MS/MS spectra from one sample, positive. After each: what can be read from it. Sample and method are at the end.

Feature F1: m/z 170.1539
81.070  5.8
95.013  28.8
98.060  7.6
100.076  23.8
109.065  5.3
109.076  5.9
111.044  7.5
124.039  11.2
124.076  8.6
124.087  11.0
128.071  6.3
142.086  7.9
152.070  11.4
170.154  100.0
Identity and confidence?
Ion C10H20NO+, likely [M+H]+ of C10H19NO; structure open. RT = 128 s

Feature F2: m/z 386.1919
95.060  48.4 <C5H7N2+>
112.087  28.8 <C5H10N3+>
151.075  7.7 <C9H11O2+>
192.149  14.0 <C11H18N3+ (loss of C6H10O7)>
210.116  5.4
210.160  100.0 <C11H20N3O+ (loss of C6H8O6)>
211.163  5.4
Annotation?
Ion C17H28N3O7+, likely [M+H]+ of C17H27N3O7; structure open. Likely class: Organooxygen compounds. (p = 0.80). RT = 71 s.
Candidates for C17H27N3O7 [M+H]+, with the chance of each: 21% CCCCCC(=O)NCCc1cncn1C1OC(C(=O)O)C(O)C(O)C1O (in silico) | 79% something else

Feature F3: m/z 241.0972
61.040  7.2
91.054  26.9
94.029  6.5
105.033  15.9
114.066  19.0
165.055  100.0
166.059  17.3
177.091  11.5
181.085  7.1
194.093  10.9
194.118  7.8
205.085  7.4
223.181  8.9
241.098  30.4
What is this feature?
Small ions: 94.029 C5H4NO+, 91.054 C7H7+. Commonly read as 91.054 (benzyl or tropylium), though other structures fit. No formula scored well. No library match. RT = 137 s

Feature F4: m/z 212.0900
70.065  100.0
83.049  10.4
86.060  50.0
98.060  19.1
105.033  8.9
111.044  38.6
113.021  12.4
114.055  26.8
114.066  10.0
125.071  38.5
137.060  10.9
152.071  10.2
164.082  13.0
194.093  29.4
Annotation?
Small ions: 152.071 C8H10NO2+, 114.055 C5H8NO2+, 111.044 C6H7O2+, 98.060 C5H8NO+, 86.060 C4H8NO+, 83.049 C5H7O+, 70.065 C4H8N+. Commonly read as 70.065 (proline immonium), though other structures fit. No formula scored well. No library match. RT = 80 s

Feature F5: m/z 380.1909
93.070  20.8 <C7H9+>
109.101  16.3 <C8H13+>
111.117  10.2 <C8H15+>
113.060  12.5 <C6H9O2+>
114.066  30.4
126.091  6.9 <C7H12NO+>
127.112  23.8 <C8H15O+>
151.112  7.4 <C10H15O+>
155.107  10.2 <C9H15O2+>
157.122  94.9 <C9H17O2+>
168.138  7.4 <C10H18NO+>
186.149  100.0 <C10H20NO2+ (loss of C6H10O7)>
202.047  31.0 <C8H10O6+•>
204.160  23.2 <C10H22NO3+ (loss of C6H8O6)>
What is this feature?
Ion C16H30NO9+, likely [M+H]+ of C16H29NO9; structure open. (p = 0.78). RT = 87 s

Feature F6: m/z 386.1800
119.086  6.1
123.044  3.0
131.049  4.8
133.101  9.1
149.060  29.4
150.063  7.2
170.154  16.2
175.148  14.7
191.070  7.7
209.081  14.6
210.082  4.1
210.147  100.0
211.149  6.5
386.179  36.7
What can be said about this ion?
Small ions: 170.154 C10H20NO+, 133.101 C10H13+, 119.086 C9H11+. No formula scored well. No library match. RT = 127 s

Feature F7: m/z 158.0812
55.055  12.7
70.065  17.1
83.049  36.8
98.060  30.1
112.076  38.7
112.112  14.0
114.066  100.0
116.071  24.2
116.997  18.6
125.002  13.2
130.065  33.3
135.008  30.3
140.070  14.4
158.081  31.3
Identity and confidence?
Ion C7H12NO3+, likely [M+H]+ of C7H11NO3; structure open. RT = 124 s

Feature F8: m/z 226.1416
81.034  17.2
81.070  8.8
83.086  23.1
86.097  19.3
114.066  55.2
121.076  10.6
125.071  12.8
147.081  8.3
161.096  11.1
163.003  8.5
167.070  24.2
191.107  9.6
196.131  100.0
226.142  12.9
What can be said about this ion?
Precursor loses CH2O to 196.131. Small ions: 86.097 C5H12N+, 83.086 C6H11+. Commonly read as 86.097 (leucine or isoleucine immonium), though other structures fit. No formula scored well. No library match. RT = 142 s

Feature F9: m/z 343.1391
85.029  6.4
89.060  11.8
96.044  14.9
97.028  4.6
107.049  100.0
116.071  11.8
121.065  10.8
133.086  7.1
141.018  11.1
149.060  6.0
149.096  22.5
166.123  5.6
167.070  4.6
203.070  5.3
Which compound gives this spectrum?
Small ions: 166.123 C10H16NO+, 149.096 C10H13O+, 133.086 C6H13O3+, 121.065 C8H9O+, 116.071 C5H10NO2+, 107.049 C7H7O+, 96.044 C5H6NO+, 89.060 C4H9O2+, 85.029 C4H5O2+. Tentative formulas, best first: C17H19N4O4+, score 0.09. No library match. RT = 128 s

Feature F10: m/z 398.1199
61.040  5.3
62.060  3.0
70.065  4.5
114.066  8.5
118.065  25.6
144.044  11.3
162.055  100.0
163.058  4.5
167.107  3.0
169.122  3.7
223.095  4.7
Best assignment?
Small ions: 118.065 C8H8N+, 114.066 C4H8N3O+. Tentative formulas, best first: C16H20N3O9+, score 0.35; C17H24N3O4S2+, score 0.11. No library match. RT = 144 s

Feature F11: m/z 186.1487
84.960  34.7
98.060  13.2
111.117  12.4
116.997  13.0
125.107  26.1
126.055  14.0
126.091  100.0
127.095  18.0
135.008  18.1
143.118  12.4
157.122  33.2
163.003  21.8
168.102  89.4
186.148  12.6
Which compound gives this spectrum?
Ion C10H20NO2+, likely [M+H]+ of C10H19NO2; structure open. Some main peaks are unassigned, so the spectrum may be mixed. RT = 129 s

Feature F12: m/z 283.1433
61.040  5.6
85.028  8.3 <C4H5O2+ (loss of C13H14N2)>
141.055  4.9
150.077  0.8
160.112  1.0 <C11H14N+ (loss of C6H5NO2)>
163.075  1.9 <C10H11O2+ (loss of C7H8N2)>
178.086  0.9 <C10H12NO2+ (loss of C7H7N)>
218.155  0.8
225.076  2.1
236.165  2.3
239.118  14.2 <C15H15N2O+ (loss of C2H4O)>
240.120  1.3
264.159  1.1
283.143  100.0 <precursor>
Identity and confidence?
Tentative composition C17H19N2O2+. (p = 0.61). RT = 144 s

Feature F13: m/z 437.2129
62.060  17.2 <C2H8NO+>
105.066  48.8 <C3H9N2O2+>
156.138  100.0 <C9H18NO+>
157.142  4.2
182.117  3.9
243.170  9.7 <C12H23N2O3+ (loss of C6H10O7)>
419.203  6.0 <C18H31N2O9+ (loss of H2O)>
What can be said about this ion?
Ion C18H33N2O10+, likely [M+H]+ of C18H32N2O10; structure open. (p = 0.86). RT = 155 s

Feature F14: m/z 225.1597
61.040  23.7
85.040  21.3 <C3H5N2O+ (loss of C9H16O)>
113.107  20.5 <C6H13N2+ (loss of C6H8O2)>
114.066  23.0
119.086  37.2 <C9H11+ (loss of C3H10N2O2)>
125.060  31.0 <C7H9O2+ (loss of C5H12N2)>
133.101  20.3 <C10H13+ (loss of C2H8N2O2)>
141.102  100.0 <C7H13N2O+ (loss of C5H8O)>
147.080  21.6 <C10H11O+ (loss of C2H10N2O)>
161.096  38.6 <C11H13O+ (loss of CH8N2O)>
180.102  35.2 <C10H14NO2+ (loss of C2H7N)>
189.090  29.9
207.116  34.3
225.160  73.0 <precursor>
What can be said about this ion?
Ion C12H21N2O2+, likely [M+H]+ of C12H20N2O2; structure open. This scan alone may not settle the call. (p = 0.72). RT = 153 s

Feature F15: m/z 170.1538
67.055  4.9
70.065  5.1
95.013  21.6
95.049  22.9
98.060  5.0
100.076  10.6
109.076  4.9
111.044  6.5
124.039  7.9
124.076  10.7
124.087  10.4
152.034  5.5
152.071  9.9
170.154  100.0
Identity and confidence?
Ion C10H20NO+, likely [M+H]+ of C10H19NO; structure open. RT = 72 s

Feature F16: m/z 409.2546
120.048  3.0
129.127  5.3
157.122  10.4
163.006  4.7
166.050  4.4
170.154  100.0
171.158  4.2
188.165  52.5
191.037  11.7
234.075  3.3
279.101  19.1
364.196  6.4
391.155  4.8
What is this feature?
Small ions: 170.154 C10H20NO+, 157.122 C9H17O2+, 129.127 C8H17O+. Tentative formulas, best first: C18H37N2O8+, score 0.12. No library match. RT = 126 s

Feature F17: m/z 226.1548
61.040  4.4
70.065  5.4 <C4H8N+ (loss of C7H12N2O2)>
81.070  7.7 <C6H9+ (loss of C5H11N3O2)>
86.096  5.6 <C5H12N+ (loss of C6H8N2O2)>
100.112  9.8 <C6H14N+ (loss of C5H6N2O2)>
114.066  100.0 <C4H8N3O+ (loss of C7H12O)>
124.076  14.2 <C7H10NO+ (loss of C4H10N2O)>
125.071  10.7 <C6H9N2O+ (loss of C5H11NO)>
139.039  4.4
151.039  89.8
208.169  7.3
209.129  13.9 <C11H17N2O2+ (loss of NH3)>
210.076  4.5
226.155  22.8 <precursor>
Annotation?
Ion C11H20N3O2+, likely [M+H]+ of C11H19N3O2; structure open. (p = 0.80). RT = 74 s

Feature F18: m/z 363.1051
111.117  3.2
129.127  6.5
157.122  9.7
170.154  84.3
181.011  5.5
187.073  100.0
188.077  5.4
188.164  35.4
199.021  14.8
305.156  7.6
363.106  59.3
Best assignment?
Tentative composition C16H20NaO8+. RT = 130 s

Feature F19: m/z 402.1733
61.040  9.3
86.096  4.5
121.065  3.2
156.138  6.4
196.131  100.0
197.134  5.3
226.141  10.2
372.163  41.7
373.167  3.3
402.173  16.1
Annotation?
Precursor loses CH2O to 372.163, C6H8O6 to 226.141. Small ions: 156.138 C9H18NO+. No formula scored well. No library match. RT = 139 s

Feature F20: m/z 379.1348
114.066  23.3 <C4H8N3O+>
167.107  6.4 <C10H15O2+>
188.070  10.3 <C11H10NO2+ (loss of C4H9N5O4)>
189.074  8.8
204.088  12.4 <C9H10N5O+ (loss of C6H9NO5)>
216.088  100.0 <C10H10N5O+ (loss of C5H9NO5)>
217.091  6.1
230.104  7.9 <C11H12N5O+ (loss of C4H7NO5)>
240.087  14.0
246.100  12.2
258.098  5.3 <C12H12N5O2+ (loss of C3H7NO4)>
286.093  54.4 <C13H12N5O3+ (loss of C2H7NO3)>
287.096  5.5
379.136  37.5 <precursor>
Identity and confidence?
Ion C15H19N6O6+, likely [M+H]+ of C15H18N6O6; structure open. (p = 0.87). RT = 118 s.
Candidates for C15H18N6O6 [M+H]+, with the chance of each: 22% COC(=O)NC(C(=O)O)C(O)Cc1c(C)nc2n(C)c3nc[nH]c3c(=O)n12 (in silico) | 78% something else

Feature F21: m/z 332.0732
85.028  8.9 <C4H5O2+>
86.096  8.1
100.076  6.7 <C5H10NO+>
105.034  18.5 <C7H5O+>
128.070  9.2 <C6H10NO2+>
149.059  6.9 <C9H9O2+ (loss of C5H6NNaO5)>
156.042  100.0 <C8H7NNaO+ (loss of C6H8O6)>
156.102  21.1
173.092  24.7
177.055  9.5 <C10H9O3+ (loss of C4H6NNaO4)>
181.011  7.3 <C6H6NaO5+ (loss of C8H9NO2)>
199.021  31.3 <C6H8NaO6+ (loss of C8H7NO)>
201.087  9.2
245.092  8.7
Which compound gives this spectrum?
Tentative composition C14H15NNaO7+. This ion alone may not settle the call. (p = 0.52). RT = 80 s

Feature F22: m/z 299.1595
61.040  35.5
84.045  38.9 <C4H6NO+>
85.029  43.2 <C4H5O2+>
93.070  39.2 <C7H9+>
107.085  38.6 <C8H11+ (loss of C6H12N2O5)>
111.080  31.6 <C7H11O+ (loss of C7H12N2O4)>
114.066  100.0
125.096  43.6 <C8H13O+ (loss of C6H10N2O4)>
129.066  50.0 <C5H9N2O2+ (loss of C9H14O3)>
130.050  98.3 <C5H8NO3+ (loss of C9H15NO2)>
135.080  42.3 <C9H11O+ (loss of C5H12N2O4)>
147.076  54.6 <C5H11N2O3+ (loss of C9H12O2)>
153.091  85.4 <C9H13O2+ (loss of C5H10N2O3)>
170.118  46.7 <C9H16NO2+ (loss of C5H7NO3)>
What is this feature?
Ion C14H23N2O5+, likely [M+H]+ of C14H22N2O5; structure open. (p = 0.79). RT = 118 s

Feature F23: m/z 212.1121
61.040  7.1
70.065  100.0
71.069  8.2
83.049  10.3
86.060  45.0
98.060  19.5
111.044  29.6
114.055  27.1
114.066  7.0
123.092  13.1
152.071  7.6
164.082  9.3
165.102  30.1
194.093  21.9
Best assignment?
Small ions: 114.066 C4H8N3O+, 98.060 C5H8NO+, 86.060 C4H8NO+, 83.049 C5H7O+, 70.065 C4H8N+. Commonly read as 70.065 (proline immonium), though other structures fit. No formula scored well. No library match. RT = 86 s

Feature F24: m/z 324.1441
60.081  25.1 <C3H10N+>
61.040  6.4
85.029  36.8 <C4H5O2+>
121.028  100.0 <C7H5O2+>
122.032  4.4
144.102  6.8 <C7H14NO2+ (loss of C9H8O4)>
145.050  11.2 <C6H9O4+ (loss of C10H13NO2)>
163.039  3.5
163.087  8.0
181.049  9.2 <C9H9O4+ (loss of C7H13NO2)>
265.118  3.9
324.144  62.5 <precursor>
Best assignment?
Tentative composition C16H22NO6+. (p = 0.88). RT = 88 s

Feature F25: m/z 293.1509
60.081  100.0 <C3H10N+>
61.040  5.6
77.006  18.4
94.032  19.8
137.096  5.1 <C9H13O+ (loss of C6H8N2O3)>
144.081  24.6 <C10H10N+ (loss of C5H11NO4)>
147.044  5.5 <C9H7O2+ (loss of C6H14N2O2)>
155.107  8.5 <C9H15O2+ (loss of C6H6N2O2)>
293.149  5.5 <precursor>
Best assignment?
Ion C15H21N2O4+, likely [M+H]+ of C15H20N2O4; structure open. This scan alone may not settle the call. (p = 0.79). RT = 106 s

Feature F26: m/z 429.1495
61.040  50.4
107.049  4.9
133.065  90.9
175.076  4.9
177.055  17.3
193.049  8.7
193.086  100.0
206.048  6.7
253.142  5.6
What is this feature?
Tentative formulas, best first: C18H25N2O10+, score 0.61. If right, neutral C18H24N2O10, [M+H]+. Under C18H25N2O10+: main product ions: 193.086 C11H13O3+, 193.049 C10H9O4+, 177.055 C10H9O3+, 175.076 C11H11O2+, 133.065 C9H9O+, 107.049 C7H7O+. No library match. RT = 119 s

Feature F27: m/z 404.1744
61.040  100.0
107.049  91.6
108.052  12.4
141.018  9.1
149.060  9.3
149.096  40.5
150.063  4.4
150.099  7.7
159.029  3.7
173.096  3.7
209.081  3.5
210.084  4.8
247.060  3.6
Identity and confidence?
Small ions: 149.096 C10H13O+, 107.049 C7H7O+. No formula scored well. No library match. RT = 126 s

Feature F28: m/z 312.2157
85.028  52.1 <C4H5O2+>
100.076  62.3 <C5H10NO+>
103.039  100.0 <C4H7O3+>
109.065  38.3 <C7H9O+>
121.065  85.5 <C8H9O+ (loss of C9H21NO3)>
130.050  20.3 <C5H8NO3+ (loss of C12H22O)>
138.128  21.9 <C9H16N+ (loss of C8H14O4)>
145.049  20.8 <C6H9O4+ (loss of C11H21N)>
151.075  19.8 <C9H11O2+ (loss of C8H19NO2)>
169.086  30.1 <C9H13O3+ (loss of C8H17NO)>
169.134  42.4
179.107  90.1 <C11H15O2+ (loss of C6H15NO2)>
229.039  36.5
312.217  70.0 <precursor>
Which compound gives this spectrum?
Tentative composition C17H30NO4+. (p = 0.53). RT = 136 s

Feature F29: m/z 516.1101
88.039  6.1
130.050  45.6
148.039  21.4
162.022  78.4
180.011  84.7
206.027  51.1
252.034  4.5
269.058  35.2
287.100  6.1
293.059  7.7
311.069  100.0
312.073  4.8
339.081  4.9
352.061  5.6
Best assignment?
Small ions: 130.050 C5H8NO3+, 88.039 C3H6NO2+. Tentative formulas, best first: C20H26N3O9S2+, score 0.19. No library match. RT = 104 s

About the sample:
Sample origin: Homo sapiens
Acquired on: Q Exactive
Study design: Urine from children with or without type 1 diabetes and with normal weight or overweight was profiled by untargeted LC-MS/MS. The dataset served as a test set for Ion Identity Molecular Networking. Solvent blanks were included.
Method: C18 RP-UHPLC, positive mode, Q Exactive
Material: urine
Data set: IIN - Seed Urine Data
